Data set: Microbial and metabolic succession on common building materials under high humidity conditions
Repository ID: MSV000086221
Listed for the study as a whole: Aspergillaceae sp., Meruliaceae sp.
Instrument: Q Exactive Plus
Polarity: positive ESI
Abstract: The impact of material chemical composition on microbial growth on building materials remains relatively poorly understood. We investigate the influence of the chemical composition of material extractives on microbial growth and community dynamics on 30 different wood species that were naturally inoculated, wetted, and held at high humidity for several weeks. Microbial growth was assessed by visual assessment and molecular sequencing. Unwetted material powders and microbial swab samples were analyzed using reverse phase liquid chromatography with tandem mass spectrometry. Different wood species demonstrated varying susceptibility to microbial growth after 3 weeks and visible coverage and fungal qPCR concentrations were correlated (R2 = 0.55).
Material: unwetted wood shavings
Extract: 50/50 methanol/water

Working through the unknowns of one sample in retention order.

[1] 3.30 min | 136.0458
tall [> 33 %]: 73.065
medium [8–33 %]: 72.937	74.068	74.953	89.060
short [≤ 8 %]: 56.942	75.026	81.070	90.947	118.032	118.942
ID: Formula: undetermined. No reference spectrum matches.

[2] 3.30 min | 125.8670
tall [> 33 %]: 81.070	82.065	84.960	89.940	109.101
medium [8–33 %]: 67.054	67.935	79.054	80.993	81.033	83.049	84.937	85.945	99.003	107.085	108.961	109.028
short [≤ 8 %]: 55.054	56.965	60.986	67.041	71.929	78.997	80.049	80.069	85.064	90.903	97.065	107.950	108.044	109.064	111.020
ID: Formula: undetermined. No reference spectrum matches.

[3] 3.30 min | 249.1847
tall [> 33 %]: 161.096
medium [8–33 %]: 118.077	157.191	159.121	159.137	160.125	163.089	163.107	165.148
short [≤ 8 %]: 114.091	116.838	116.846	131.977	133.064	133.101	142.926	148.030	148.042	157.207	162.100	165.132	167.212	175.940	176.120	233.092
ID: Likely formula C16H24O2 ([M+H]+, ion C16H25O2+).
Peak formulas, by exact mass: 161.096: C11H13O+ | 160.125: C12H16+• | 159.137: C9H19O2+ | 118.077: C9H10+•

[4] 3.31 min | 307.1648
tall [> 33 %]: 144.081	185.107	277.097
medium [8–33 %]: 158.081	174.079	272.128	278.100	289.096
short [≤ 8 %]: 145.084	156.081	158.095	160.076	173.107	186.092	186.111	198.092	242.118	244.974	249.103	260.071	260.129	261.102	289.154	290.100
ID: Likely formula C16H22N2O4 ([M+H]+, ion C16H23N2O4+).
Peak formulas, by exact mass: 289.154: C16H21N2O3+ | 272.128: C16H18NO3+ | 260.129: C15H18NO3+ | 186.092: C12H12NO+ | 185.107: C12H13N2+ | 174.079: C10H10N2O+• | 160.076: C10H10NO+ | 158.081: C7H12NO3+ | 156.081: C11H10N+ | 144.081: C10H10N+

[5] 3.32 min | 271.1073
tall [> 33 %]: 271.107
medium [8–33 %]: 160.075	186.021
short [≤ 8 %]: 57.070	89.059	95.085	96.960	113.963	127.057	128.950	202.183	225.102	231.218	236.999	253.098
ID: Likely formula C15H14N2O3 ([M+H]+, ion C15H15N2O3+).

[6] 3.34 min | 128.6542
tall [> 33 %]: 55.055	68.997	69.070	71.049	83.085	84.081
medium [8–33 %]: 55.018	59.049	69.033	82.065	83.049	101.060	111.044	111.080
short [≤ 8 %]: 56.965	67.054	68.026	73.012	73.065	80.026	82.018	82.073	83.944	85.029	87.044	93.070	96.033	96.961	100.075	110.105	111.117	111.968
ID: Formula: undetermined. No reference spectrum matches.

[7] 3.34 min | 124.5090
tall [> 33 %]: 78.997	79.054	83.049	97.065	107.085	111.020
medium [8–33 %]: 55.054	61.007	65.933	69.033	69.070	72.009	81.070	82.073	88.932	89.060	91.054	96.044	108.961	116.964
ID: Formula: undetermined. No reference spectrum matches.

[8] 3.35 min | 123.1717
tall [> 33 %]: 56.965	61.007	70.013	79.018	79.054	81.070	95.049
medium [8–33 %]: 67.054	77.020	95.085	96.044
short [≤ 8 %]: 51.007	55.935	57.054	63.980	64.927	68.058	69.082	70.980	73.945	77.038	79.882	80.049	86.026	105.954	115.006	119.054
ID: Formula: undetermined. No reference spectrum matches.

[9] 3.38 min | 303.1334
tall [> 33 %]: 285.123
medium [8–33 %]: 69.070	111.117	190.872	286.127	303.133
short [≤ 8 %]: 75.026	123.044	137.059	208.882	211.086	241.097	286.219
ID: Ion formula probably C16H19N2O4+.
Peak formulas, by exact mass: 303.133: C16H19N2O4+ (precursor) | 285.123: C16H17N2O3+ | 241.097: C14H13N2O2+ | 111.117: C8H15+ | 69.070: C5H9+

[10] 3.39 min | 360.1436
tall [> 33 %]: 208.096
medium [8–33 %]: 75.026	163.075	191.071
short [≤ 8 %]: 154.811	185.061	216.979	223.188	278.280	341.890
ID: Likely formula C19H21NO6 ([M+H]+, ion C19H22NO6+).
Peak formulas, by exact mass: 208.096: C11H14NO3+ | 191.071: C11H11O3+ | 163.075: C10H11O2+

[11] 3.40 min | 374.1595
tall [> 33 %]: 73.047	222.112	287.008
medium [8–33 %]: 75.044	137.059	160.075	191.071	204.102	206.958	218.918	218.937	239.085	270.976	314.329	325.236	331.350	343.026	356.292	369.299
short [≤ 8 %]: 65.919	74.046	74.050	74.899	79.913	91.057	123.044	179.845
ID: Likely formula C20H23NO6 ([M+H]+, ion C20H24NO6+). Some main peaks are unassigned, so the spectrum may be mixed.

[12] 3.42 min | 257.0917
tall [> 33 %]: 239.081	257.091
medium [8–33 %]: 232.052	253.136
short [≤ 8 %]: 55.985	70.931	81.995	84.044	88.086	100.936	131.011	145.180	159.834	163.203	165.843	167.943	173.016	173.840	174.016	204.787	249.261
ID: Ion formula probably C14H13N2O3+.
Peak formulas, by exact mass: 257.091: C14H13N2O3+ (precursor) | 239.081: C14H11N2O2+ | 84.044: C4H6NO+

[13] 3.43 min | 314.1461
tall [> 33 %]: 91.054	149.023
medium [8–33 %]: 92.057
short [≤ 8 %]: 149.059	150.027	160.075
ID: [M+H]+ of C19H20O4; probably Benzyl butyl phthalate, CCCCOC(=O)c1ccccc1C(=O)OCc1ccccc1 or a near isomer. Class: Benzene and substituted derivatives. What was isolated is the M+1 isotope of that ion.

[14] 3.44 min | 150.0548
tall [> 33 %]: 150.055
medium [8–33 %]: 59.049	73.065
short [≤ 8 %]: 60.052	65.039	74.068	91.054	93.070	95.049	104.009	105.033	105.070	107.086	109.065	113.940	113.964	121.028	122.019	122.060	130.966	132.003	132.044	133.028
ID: Likely formula C8H7NO2 ([M+H]+, ion C8H8NO2+).

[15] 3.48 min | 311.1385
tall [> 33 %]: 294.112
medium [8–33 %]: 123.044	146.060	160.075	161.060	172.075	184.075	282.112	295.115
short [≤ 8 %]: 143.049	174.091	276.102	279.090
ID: Likely Oc1ccc2[nH]c3c(c2c1)CCNC3Cc1ccc(O)c(O)c1 (C18H18N2O3, [M+H]+). Class: Harmala alkaloids.
Peak formulas, by exact mass: 294.112: C18H16NO3+ | 282.112: C17H16NO3+ | 184.075: C12H10NO+ | 174.091: C11H12NO+ | 172.075: C11H10NO+ | 161.060: C10H9O2+ | 160.075: C10H10NO+ | 146.060: C9H8NO+ | 123.044: C7H7O2+ (piece *Cc1ccc(O)c(O)c1)
Ranked candidates for C18H18N2O3 [M+H]+: 0.74 Oc1ccc2[nH]c3c(c2c1)CCNC3Cc1ccc(O)c(O)c1 | 0.03 Oc1ccc2[nH]cc(CC3NCCc4cc(O)c(O)cc43)c2c1 | 0.23 not listed

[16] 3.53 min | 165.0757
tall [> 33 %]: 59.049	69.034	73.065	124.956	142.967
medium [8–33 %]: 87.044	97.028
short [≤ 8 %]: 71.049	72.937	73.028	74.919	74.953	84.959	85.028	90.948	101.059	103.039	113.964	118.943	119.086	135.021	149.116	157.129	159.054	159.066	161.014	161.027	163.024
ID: By mass alone: 103.039 C4H7O3+, 101.059 C5H9O2+, 87.044 C4H7O2+, 73.065 C4H9O+, 73.028 C3H5O2+, 71.049 C4H7O+, 59.049 C3H7O+. Formula: undetermined. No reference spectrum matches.
